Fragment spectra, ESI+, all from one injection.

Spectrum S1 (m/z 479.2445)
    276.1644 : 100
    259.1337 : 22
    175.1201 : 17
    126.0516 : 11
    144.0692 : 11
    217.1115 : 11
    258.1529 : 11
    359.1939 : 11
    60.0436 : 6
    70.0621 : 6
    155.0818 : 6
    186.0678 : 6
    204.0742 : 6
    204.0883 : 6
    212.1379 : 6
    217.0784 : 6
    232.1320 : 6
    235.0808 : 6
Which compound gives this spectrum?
Precursor loses C8H13NO5 to 276.1644. By mass alone: 60.0436 C2H6NO+. Observed at 7.2 min.

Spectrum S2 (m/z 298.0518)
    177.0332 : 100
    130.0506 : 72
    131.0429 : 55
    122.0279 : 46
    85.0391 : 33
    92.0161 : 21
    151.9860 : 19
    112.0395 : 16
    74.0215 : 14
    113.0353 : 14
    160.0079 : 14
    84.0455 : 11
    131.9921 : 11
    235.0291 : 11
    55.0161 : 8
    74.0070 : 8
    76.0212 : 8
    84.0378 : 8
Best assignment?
[M+H]+ of C8H15N3O5S2; probably Cystinylglycine, NC(CSSCC(N)C(=O)NCC(=O)O)C(=O)O or a near isomer. Observed at 7.2 min.
Chance of each structure for C8H15N3O5S2 [M+H]+: Cystinylglycine, NC(CSSCC(N)C(=O)NCC(=O)O)C(=O)O, p=81%; NCC(=O)NC(CSSCC(N)C(=O)O)C(=O)O, p=4%; not listed, p=15%
Peak assignments: 74.0070 C2H4NS+; 76.0212 C2H6NS+; 84.0455 C4H6NO+; 85.0391 C3H5N2O+; 92.0161 C2H6NOS+; 112.0395 C5H6NO2+; 113.0353 C4H5N2O2+; 122.0279 C3H8NO2S+; 130.0506 C5H8NO3+; 177.0332 C5H9N2O3S+

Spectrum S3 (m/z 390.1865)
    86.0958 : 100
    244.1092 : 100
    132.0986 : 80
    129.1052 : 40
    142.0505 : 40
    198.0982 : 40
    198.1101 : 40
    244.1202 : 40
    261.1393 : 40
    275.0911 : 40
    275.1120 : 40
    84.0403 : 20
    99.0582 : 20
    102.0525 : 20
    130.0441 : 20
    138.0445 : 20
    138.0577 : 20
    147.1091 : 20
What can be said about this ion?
Ion formula probably C16H28N3O8+. Observed at 7.1 min.
Chance of each structure for C16H27N3O8 [M+H]+: Glu-Glu-Ile, CCC(C)C(NC(=O)C(CCC(=O)O)NC(=O)C(N)CCC(=O)O)C(=O)O, p=11%; CC(C)CC(NC(=O)CCC(NC(=O)CCC(N)C(=O)O)C(=O)O)C(=O)O (in silico), p=6%; Glu-Glu-Leu, CC(C)CC(NC(=O)C(CCC(=O)O)NC(=O)C(N)CCC(=O)O)C(=O)O, p=5%; Leu-Glu-Glu, CC(C)CC(N)C(=O)NC(CCC(=O)O)C(=O)NC(CCC(=O)O)C(=O)O, p=4%; Glu-Leu-Glu, CC(C)CC(NC(=O)C(N)CCC(=O)O)C(=O)NC(CCC(=O)O)C(=O)O, p=3%; not listed, p=71%
Peak assignments: 86.0958 C5H12N+; 142.0505 C6H8NO3+; 198.0982 C6H16NO6+; 275.0911 C15H15O5+; 275.1120 C12H19O7+

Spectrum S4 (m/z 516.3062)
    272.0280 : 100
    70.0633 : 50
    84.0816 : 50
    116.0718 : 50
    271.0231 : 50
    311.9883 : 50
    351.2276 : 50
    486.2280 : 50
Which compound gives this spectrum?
Ion formula probably C24H48NNaO7P+. The call may need more than this one scan. The spectrum may be mixed. Observed at 7.1 min.
Peak assignments: 84.0816 C5H10N+; 116.0718 C5H10NO2+

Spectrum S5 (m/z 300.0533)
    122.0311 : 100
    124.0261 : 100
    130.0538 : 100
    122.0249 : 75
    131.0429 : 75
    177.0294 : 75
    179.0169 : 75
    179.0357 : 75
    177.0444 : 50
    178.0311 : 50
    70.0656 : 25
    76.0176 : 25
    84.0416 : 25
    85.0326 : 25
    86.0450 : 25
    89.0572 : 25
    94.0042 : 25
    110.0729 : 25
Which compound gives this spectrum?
By mass alone: 70.0656 C4H8N+. Observed at 7.2 min.

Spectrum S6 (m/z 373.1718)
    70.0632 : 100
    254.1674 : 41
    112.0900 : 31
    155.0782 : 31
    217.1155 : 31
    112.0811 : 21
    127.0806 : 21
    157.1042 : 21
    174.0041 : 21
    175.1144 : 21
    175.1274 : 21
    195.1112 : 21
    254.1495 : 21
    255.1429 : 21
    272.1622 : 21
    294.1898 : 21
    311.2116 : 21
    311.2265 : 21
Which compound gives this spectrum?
No annotation. Observed at 7.1 min.

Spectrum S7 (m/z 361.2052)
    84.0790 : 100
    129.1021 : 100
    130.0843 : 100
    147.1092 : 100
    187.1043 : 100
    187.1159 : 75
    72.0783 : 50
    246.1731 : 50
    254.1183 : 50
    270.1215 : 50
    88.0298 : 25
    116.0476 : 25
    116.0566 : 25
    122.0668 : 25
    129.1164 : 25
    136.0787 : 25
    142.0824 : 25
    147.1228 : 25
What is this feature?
Ion formula probably C15H29N4O6+. The call may need more than this one scan. Observed at 7.2 min.

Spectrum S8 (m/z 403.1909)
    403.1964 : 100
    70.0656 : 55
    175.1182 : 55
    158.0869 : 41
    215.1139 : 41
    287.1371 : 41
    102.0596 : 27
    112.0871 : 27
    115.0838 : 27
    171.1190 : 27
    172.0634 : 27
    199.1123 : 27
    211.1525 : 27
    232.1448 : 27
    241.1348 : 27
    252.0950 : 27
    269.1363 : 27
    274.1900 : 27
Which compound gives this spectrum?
By mass alone: 70.0656 C4H8N+. Observed at 7.2 min.

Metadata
Organism or sample type: Homo sapiens
Acquired on: ABI Sciex 6600 TripleTOF
This injection: strain: PLC/PRF/5 (PLC) hepatocellular carcinoma cell line; genotype: wild type; material: Cultured cells; chromatography: HILIC; ACQUITY UPLC BEH Amide (100 x 2.1mm,1.7um)
Project: A Mammalian Conserved Circular RNA CircLARP2 Regulates Hepatocellular Carcinoma Metastasis and Lipid Metabolism (Part 1)
Repository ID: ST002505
